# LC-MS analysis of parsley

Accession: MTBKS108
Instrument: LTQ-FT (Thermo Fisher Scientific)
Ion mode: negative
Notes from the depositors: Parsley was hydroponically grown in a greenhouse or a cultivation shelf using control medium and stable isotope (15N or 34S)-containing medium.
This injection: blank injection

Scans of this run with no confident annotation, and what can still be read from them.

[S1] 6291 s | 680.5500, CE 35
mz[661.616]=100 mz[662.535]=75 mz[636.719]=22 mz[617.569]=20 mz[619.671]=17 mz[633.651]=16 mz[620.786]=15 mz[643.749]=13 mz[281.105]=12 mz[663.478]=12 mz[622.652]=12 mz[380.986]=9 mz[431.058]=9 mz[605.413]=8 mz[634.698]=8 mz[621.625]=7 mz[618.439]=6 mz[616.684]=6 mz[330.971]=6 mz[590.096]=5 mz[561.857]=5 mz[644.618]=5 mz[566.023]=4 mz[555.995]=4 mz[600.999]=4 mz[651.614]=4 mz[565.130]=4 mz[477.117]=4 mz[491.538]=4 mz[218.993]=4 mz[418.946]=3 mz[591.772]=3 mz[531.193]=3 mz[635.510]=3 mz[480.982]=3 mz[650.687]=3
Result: Reads as inorganic or metal-containing ion.

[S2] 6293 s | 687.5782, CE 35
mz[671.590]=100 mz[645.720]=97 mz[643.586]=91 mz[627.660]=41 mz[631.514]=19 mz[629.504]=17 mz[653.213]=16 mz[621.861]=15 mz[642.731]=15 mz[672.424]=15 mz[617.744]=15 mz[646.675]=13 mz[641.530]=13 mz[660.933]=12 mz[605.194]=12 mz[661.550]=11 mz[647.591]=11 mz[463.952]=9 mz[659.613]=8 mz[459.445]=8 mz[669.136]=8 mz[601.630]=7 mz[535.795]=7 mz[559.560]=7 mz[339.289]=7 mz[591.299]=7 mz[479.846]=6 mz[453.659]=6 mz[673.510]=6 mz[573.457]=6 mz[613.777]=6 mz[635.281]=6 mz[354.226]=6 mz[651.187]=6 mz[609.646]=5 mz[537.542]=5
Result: Reads as inorganic or metal-containing ion. This scan alone may not settle the call.

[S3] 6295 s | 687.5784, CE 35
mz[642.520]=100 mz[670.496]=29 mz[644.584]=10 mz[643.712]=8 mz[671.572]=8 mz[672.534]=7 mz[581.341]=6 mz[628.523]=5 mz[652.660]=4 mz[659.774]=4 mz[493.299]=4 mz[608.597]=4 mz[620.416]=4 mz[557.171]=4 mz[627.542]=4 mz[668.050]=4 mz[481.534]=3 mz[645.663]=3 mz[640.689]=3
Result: Reads as inorganic or metal-containing ion. This scan alone may not settle the call.

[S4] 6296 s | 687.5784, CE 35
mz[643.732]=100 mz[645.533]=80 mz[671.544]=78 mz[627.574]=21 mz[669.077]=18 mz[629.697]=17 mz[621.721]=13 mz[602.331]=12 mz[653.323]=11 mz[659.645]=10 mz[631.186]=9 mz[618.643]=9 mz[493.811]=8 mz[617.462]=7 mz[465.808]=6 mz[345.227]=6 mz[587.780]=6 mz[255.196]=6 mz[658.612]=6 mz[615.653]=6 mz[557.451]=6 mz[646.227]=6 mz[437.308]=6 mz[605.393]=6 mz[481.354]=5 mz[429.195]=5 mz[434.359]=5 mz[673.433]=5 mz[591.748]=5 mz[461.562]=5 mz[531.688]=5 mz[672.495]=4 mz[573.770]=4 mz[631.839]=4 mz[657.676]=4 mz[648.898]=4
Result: Ion formula probably C40H79O8-. Much of the strong signal is not assigned to this ion.

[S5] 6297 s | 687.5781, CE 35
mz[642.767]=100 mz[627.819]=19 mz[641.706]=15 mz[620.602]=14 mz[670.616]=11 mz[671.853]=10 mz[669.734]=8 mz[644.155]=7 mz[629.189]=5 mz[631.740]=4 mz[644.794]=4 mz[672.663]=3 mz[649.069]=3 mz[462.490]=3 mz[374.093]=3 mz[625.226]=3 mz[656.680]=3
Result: Reads as inorganic or metal-containing ion. This scan alone may not settle the call.

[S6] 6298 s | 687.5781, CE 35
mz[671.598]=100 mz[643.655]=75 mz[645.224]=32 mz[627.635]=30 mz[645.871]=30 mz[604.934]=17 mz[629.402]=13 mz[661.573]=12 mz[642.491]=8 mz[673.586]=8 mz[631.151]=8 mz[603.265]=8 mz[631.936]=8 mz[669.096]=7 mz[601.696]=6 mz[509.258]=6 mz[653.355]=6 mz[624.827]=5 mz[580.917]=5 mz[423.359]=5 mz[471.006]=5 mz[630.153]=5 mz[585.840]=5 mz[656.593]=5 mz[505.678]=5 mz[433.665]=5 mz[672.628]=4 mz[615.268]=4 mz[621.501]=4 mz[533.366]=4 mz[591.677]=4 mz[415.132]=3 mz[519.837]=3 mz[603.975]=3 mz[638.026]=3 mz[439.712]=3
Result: Reads as inorganic or metal-containing ion. This scan alone may not settle the call.

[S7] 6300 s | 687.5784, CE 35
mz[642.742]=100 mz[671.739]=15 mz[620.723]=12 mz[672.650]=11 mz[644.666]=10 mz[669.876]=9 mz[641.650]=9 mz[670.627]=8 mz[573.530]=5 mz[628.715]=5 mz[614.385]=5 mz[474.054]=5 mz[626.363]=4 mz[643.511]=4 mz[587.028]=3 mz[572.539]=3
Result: Reads as inorganic or metal-containing ion.

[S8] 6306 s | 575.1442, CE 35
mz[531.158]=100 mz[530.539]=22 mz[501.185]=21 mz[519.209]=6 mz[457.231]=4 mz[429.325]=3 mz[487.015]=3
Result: Ranked ion formulas (unconfirmed): C20H31O19- 0.17.

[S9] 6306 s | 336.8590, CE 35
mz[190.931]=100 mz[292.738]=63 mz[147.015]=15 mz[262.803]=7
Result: Reads as inorganic or metal-containing ion.

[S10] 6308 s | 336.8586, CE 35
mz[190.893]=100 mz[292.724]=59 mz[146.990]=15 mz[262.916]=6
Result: Reads as inorganic or metal-containing ion.

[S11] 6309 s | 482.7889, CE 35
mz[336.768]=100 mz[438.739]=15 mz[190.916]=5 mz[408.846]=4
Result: Reads as inorganic or metal-containing ion.

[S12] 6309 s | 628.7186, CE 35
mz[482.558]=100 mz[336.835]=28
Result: Reads as inorganic or metal-containing ion.

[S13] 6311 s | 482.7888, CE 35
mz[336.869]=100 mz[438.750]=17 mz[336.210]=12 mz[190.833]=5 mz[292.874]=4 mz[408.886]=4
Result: Reads as inorganic or metal-containing ion.

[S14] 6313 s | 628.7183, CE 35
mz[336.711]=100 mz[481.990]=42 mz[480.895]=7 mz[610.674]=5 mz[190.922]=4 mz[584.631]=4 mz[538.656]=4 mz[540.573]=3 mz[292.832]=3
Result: Reads as inorganic or metal-containing ion.

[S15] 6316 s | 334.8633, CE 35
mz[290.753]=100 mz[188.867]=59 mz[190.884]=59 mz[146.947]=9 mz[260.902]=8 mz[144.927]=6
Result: Reads as inorganic or metal-containing ion.

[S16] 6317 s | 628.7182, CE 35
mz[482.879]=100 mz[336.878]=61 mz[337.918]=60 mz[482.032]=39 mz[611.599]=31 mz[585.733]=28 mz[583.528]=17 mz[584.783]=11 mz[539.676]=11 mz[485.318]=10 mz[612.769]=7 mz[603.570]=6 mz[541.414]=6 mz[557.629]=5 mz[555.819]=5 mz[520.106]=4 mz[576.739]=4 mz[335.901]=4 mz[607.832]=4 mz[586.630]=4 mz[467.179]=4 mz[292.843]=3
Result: Reads as inorganic or metal-containing ion.
